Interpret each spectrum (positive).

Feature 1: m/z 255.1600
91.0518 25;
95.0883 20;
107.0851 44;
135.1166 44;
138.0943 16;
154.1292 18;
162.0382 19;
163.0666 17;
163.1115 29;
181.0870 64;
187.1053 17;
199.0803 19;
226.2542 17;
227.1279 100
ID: Tentative composition C14H23O4+. Retention 4.2 min.

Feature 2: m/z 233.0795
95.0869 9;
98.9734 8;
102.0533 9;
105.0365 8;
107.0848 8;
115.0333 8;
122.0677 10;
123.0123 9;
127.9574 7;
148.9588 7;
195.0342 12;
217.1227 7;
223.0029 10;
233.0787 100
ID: Tentative composition C11H14NaO4+. This scan alone may not settle the call. Retention 4.2 min.

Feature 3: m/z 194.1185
82.9854 4;
106.0651 8 (C7H8N+ (C4H8O2 lost));
117.0734 5;
134.0596 12 (C8H8NO+ (C3H8O lost));
147.1124 8;
149.9652 4;
150.0583 9;
151.0637 30 (C8H9NO2+•);
166.0864 26 (C9H12NO2+ (C2H4 lost));
177.1650 4;
179.0946 42 (C10H13NO2+•);
180.1019 4 (C10H14NO2+ (CH2 lost));
183.0948 5;
194.1189 100 (precursor)
ID: Tentatively Ethyl 4-(dimethylamino)benzoate, CCOC(=O)c1ccc(N(C)C)cc1 or a related isomer (C11H15NO2, [M+H]+). Retention 4.2 min.
Structure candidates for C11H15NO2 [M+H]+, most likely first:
- Ethyl 4-(dimethylamino)benzoate, CCOC(=O)c1ccc(N(C)C)cc1 43%
- none of these 57%

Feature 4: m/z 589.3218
97.1040 19;
125.0960 25 (C8H13O+);
153.0930 18;
171.1028 37 (C9H15O3+);
213.1149 62;
227.1287 100 (C12H19O4+);
383.2053 70 (C20H31O7+);
397.2225 27 (C21H33O7+);
401.2157 61 (C20H33O8+);
402.2169 22;
415.2327 65 (C21H35O8+);
535.2917 24 (C29H43O9+ (3 H2O lost));
553.3075 38;
571.3138 34 (C29H47O11+ (H2O lost))
ID: Tentative composition C29H49O12+. Retention 4.3 min.

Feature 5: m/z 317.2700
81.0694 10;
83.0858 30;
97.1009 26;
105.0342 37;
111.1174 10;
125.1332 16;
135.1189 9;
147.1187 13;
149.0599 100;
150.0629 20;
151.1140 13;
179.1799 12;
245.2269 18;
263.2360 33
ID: Ion C18H37O4+, likely [M+H]+ of C18H36O4; structure open. Retention 4.3 min.

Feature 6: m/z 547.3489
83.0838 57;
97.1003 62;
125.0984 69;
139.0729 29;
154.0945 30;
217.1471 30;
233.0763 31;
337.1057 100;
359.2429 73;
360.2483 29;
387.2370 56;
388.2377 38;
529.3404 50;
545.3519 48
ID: Ion formula C28H51O10+; adduct and structure open. This scan alone may not settle the call. Much of the strong signal is not assigned to this ion. Retention 4.3 min.

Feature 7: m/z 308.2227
79.0548 14 (C6H7+);
83.0486 12 (C5H7O+);
109.0991 22;
119.0766 19;
125.0949 17;
127.1124 68 (C8H15O+);
134.0967 100 (C9H12N+);
146.0975 12 (C10H12N+);
162.1374 16;
167.1510 20;
173.1249 13;
210.1582 18;
227.1647 61 (C13H23O3+ (C5H7N lost));
272.2139 14
ID: Ion C18H30NO3+, likely [M+H]+ of C18H29NO3; structure open. Retention 4.3 min.

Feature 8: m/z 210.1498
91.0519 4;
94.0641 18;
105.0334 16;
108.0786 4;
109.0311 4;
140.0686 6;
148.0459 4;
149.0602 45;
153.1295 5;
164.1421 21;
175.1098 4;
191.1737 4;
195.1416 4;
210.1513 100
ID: No annotation. Retention 4.3 min.

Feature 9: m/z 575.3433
97.1009 39 (C7H13+);
125.0967 51 (C8H13O+);
153.0921 17 (C9H13O2+);
171.1023 26 (C9H15O3+);
189.1118 22 (C9H17O4+);
227.1297 100;
245.1390 24 (C12H21O5+);
337.1041 15;
369.2270 61 (C20H33O6+);
387.2393 94 (C20H35O7+);
388.2375 17;
415.2352 41;
539.3220 41 (C29H47O9+ (2 H2O lost));
557.3344 43 (C29H49O10+ (H2O lost))
ID: Ion C29H51O11+, likely [M+H]+ of C29H50O11; structure open. Class: Glycerolipids. Retention 4.4 min.

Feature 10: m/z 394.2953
85.0288 73 (C4H5O2+);
91.0531 12;
109.1012 6 (C8H13+);
121.1017 12 (C9H13+);
131.0850 7 (C10H11+);
133.1023 7 (C10H13+);
135.1177 9 (C10H15+);
144.1021 12 (C7H14NO2+);
187.1367 10 (C13H17N+•);
203.1848 12;
255.1322 6;
333.2121 7;
392.2823 49;
394.2952 100 (precursor)
ID: Tentative composition C23H40NO4+. Retention 4.4 min.

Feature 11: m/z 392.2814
83.0847 10 (C6H11+);
85.0278 100 (C4H5O2+);
91.0540 10 (C7H7+);
93.0696 13 (C7H9+);
95.0848 14 (C7H11+);
119.0878 8;
121.0649 8 (C8H9O+);
121.0986 15;
144.1027 7 (C7H14NO2+);
203.1802 7 (C15H23+);
307.1735 6;
333.2096 47;
334.2041 7;
392.2813 59 (precursor)
ID: Tentative composition C23H38NO4+. Retention 4.4 min.

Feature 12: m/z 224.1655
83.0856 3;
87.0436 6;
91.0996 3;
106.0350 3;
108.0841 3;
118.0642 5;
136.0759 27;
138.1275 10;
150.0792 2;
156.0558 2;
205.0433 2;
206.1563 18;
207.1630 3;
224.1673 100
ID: Low-mass fragments fit 138.1275 C9H16N+, 136.0759 C8H10NO+, 87.0436 C4H7O2+, 83.0856 C6H11+. Retention 4.4 min.

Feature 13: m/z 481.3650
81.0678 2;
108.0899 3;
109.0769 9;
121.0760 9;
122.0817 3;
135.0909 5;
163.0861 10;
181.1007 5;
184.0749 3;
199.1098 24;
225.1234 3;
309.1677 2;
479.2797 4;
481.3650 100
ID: Low-mass fragments fit 121.0760 C7H9N2+, 109.0769 C6H9N2+. Retention 4.5 min.

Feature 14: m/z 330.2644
79.0552 11 (C6H7+);
81.0695 20 (C6H9+);
83.0491 14 (C5H7O+);
91.0539 11 (C7H7+);
105.0347 18;
111.0443 13 (C6H7O2+);
133.1009 14 (C10H13+);
135.1178 15 (C10H15+);
139.1115 16 (C9H15O+);
145.1015 15 (C11H13+);
149.0605 100 (C9H9O2+);
150.0665 14;
193.1175 12;
277.2167 17 (C18H29O2+ (2 H2O + NH3 lost))
ID: Tentative composition C18H36NO4+. Retention 4.5 min.

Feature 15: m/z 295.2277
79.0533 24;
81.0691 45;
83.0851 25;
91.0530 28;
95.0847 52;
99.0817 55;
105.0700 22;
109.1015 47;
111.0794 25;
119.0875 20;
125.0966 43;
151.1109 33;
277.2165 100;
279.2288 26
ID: Ion formula C18H31O3+; adduct and structure open. Retention 4.6 min.

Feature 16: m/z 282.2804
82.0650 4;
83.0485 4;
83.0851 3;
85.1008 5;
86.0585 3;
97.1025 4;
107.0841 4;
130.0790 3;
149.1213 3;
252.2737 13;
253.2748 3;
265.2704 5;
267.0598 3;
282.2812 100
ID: Tentative composition C18H36NO+. Retention 4.6 min.

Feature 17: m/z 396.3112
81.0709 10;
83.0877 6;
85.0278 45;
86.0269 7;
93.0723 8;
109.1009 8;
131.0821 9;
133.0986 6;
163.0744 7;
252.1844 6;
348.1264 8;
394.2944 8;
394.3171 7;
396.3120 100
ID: Ion formula C23H42NO4+; adduct and structure open. Retention 4.6 min.

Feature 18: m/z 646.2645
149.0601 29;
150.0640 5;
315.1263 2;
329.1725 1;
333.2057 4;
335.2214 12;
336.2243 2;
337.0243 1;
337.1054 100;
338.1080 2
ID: Tentative composition C36H40NO10+. Another ion of the same compound would help confirm this. Retention 4.8 min.

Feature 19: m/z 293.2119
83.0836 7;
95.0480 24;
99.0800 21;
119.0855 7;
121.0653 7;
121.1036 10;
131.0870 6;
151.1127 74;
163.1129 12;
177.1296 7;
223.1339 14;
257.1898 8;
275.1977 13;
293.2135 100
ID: Neutral losses: 2 H2O to 257.1898. Low-mass fragments fit 151.1127 C10H15O+, 121.0653 C8H9O+, 119.0855 C9H11+. Retention 4.9 min.

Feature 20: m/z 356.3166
79.0526 5;
93.0701 7 (C7H9+);
95.0859 7 (C7H11+);
98.0598 8 (C5H8NO+);
108.0813 15 (C7H10N+);
109.1028 5;
138.0946 7;
163.0782 5;
248.2350 4;
290.2861 9;
308.2960 15 (C20H38NO+ (CH4O2 lost));
320.2964 100 (C21H38NO+ (2 H2O lost));
321.2976 14;
338.3056 21 (C21H40NO2+ (H2O lost))
ID: A weak lead: Cer 21:1;O2, C21H41NO3, [M+H]+. Retention 4.9 min.

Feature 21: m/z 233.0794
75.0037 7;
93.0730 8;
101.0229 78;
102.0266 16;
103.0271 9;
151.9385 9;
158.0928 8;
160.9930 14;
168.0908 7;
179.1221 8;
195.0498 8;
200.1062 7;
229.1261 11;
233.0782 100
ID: Tentative composition C11H14NaO4+. This scan alone may not settle the call. Retention 4.9 min.

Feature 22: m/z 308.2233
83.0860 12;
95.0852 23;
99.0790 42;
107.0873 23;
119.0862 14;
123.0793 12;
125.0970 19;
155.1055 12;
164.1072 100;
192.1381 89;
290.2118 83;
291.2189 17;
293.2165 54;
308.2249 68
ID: Neutral losses: H2O to 290.2118. Ranked ion formulas (unconfirmed): C18H30NO3+ (score 0.94, explains 49%). Top candidate: [M+H]+ of C18H29NO3. Under C18H30NO3+: fragments: 290.2118 C18H28NO2+, 192.1381 C12H18NO+, 164.1072 C10H14NO+, 125.0970 C8H13O+, 119.0862 C9H11+, 95.0852 C7H11+, 83.0860 C6H11+. Retention 5.0 min.

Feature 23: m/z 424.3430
81.0701 3 (C6H9+);
83.0843 3;
85.0279 42 (C4H5O2+);
86.0318 2;
95.0853 3 (C7H11+);
97.1000 4;
119.0851 1;
133.1031 1;
144.1025 3 (C7H14NO2+);
157.0475 1;
245.2251 1;
255.1567 1;
267.1631 1;
424.3424 100 (precursor)
ID: Ion formula C25H46NO4+; adduct and structure open. This scan alone may not settle the call. Retention 5.1 min.

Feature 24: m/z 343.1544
77.0378 1;
81.0692 1;
91.0518 1;
105.0040 1;
105.0333 73 (C7H5O+);
106.0364 2;
163.0759 100 (C10H11O2+);
164.0798 10;
341.2065 1
ID: Likely Di(propylene glycol) dibenzoate, CC(COCC(C)OC(=O)c1ccccc1)OC(=O)c1ccccc1 or a close isomer (C20H22O5, [M+H]+). Class: Benzene and substituted derivatives. Retention 5.2 min.
Structure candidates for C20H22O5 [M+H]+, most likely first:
- Di(propylene glycol) dibenzoate, CC(COCC(C)OC(=O)c1ccccc1)OC(=O)c1ccccc1 31%
- 2-(2-benzoyloxypropoxy)propyl benzoate, CC(COC(=O)c1ccccc1)OCC(C)OC(=O)c1ccccc1 11%
- 3-(3-benzoyloxypropoxy)propyl benzoate, O=C(OCCCOCCCOC(=O)c1ccccc1)c1ccccc1 10%
- 2-(1-benzoyloxypropan-2-yloxy)propyl benzoate, CC(COC(=O)c1ccccc1)OC(C)COC(=O)c1ccccc1 9%
- none of these 39%

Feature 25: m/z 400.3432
85.0283 55 (C4H5O2+);
86.0289 1;
87.0314 1;
93.0688 1;
95.0851 1;
97.1030 1;
109.0956 1;
121.0311 1;
144.1054 2;
239.2431 2;
267.1573 1;
341.2711 11;
342.2723 2;
400.3449 100 (precursor)
ID: Ion formula C23H46NO4+; adduct and structure open. Class: Fatty Acyls. This scan alone may not settle the call. Retention 5.3 min.

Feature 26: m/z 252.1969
81.0701 3 (C6H9+);
93.0588 5;
94.0640 10;
109.1030 3;
135.0896 4;
136.1122 7 (C9H14N+);
138.1300 5;
150.1279 21 (C10H16N+);
151.1345 3;
164.1443 16 (C11H18N+ (C4H8O2 lost));
196.1342 6 (C11H18NO2+ (C4H8 lost));
206.1904 11 (C14H24N+ (CH2O2 lost));
207.1949 3;
252.1971 100 (precursor)
ID: Ion formula C15H26NO2+; adduct and structure open. This scan alone may not settle the call. Retention 5.3 min.

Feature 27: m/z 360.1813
105.0333 33 (C7H5O+);
106.0367 2;
163.0761 100 (C10H11O2+);
164.0797 10
ID: Likely Di(propylene glycol) dibenzoate, CC(COCC(C)OC(=O)c1ccccc1)OC(=O)c1ccccc1 or a close isomer (C20H22O5, [M+NH4]+). Class: Benzene and substituted derivatives. Retention 5.4 min.
Structure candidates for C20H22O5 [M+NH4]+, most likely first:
- Di(propylene glycol) dibenzoate, CC(COCC(C)OC(=O)c1ccccc1)OC(=O)c1ccccc1 31%
- 2-(2-benzoyloxypropoxy)propyl benzoate, CC(COC(=O)c1ccccc1)OCC(C)OC(=O)c1ccccc1 14%
- 2-(1-benzoyloxypropan-2-yloxy)propyl benzoate, CC(COC(=O)c1ccccc1)OC(C)COC(=O)c1ccccc1 6%
- 3-(3-benzoyloxypropoxy)propyl benzoate, O=C(OCCCOCCCOC(=O)c1ccccc1)c1ccccc1 4%
- none of these 45%

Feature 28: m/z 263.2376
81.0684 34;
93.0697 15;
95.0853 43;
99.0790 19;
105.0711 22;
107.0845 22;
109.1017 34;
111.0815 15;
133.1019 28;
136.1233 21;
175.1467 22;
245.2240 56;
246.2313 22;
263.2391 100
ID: Low-mass fragments fit 133.1019 C10H13+, 109.1017 C8H13+, 95.0853 C7H11+, 93.0697 C7H9+. Retention 5.5 min.

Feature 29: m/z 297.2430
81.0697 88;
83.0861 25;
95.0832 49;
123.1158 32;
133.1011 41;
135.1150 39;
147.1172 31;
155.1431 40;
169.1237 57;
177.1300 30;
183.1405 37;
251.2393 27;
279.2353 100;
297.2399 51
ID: Low-mass fragments fit 155.1431 C10H19O+, 83.0861 C6H11+, 81.0697 C6H9+. Retention 5.7 min.

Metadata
Sample origin: Homo sapiens
MS platform: maXis
Preparation in this study: Stool extracted with 90% ethanol, diluted 2x, injected in 50% methanol; C18 reversed-phase UHPLC, Bruker maXis Impact QTOF, positive mode LC-MS/MS.
Sample: cesarean delivery: No; extract: 90% ethanol; material: stool; treatment: antibiotic use: <1 month; clinical group: rotavirus vaccine non-responder
Study: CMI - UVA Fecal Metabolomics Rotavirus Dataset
Tags: CMI, GNPS, Fecal, Metabolomics
